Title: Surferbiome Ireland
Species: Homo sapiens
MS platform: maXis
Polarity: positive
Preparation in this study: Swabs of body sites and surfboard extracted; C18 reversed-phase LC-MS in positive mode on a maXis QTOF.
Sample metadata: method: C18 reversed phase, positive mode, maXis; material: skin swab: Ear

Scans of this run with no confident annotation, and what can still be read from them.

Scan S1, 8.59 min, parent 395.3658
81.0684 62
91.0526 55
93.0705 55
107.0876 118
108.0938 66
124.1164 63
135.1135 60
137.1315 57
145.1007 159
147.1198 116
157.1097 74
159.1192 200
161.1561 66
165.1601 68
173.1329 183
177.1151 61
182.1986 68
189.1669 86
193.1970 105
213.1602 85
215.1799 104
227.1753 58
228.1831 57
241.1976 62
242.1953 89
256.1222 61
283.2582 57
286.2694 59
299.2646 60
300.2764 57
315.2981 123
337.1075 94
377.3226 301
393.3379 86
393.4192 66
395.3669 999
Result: Tentative composition C29H47+. A better scan would help confirm this.

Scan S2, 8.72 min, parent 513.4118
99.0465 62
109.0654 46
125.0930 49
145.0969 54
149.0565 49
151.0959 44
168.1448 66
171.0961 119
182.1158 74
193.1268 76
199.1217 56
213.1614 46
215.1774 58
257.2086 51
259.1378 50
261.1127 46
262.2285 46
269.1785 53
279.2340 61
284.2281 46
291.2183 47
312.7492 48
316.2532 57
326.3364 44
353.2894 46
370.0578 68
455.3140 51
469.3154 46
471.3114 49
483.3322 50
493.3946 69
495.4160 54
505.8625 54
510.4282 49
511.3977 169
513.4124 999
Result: Tentative composition C28H58NaO6+. Another ion of the same compound would help confirm this.

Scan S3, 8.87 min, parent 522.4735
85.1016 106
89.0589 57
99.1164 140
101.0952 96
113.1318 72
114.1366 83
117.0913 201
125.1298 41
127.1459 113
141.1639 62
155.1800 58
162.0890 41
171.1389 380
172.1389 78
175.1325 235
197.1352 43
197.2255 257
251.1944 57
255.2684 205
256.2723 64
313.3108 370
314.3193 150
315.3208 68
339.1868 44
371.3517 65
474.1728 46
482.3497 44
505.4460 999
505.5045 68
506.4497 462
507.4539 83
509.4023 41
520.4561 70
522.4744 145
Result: Mass differences fit NH3 to 505.4460. Low-mass fragments fit 171.1389 C10H19O2+, 155.1800 C11H23+, 141.1639 C10H21+, 117.0913 C6H13O2+, 113.1318 C8H17+, 99.1164 C7H15+, 89.0589 C4H9O2+, 85.1016 C6H13+. Formula: undetermined. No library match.
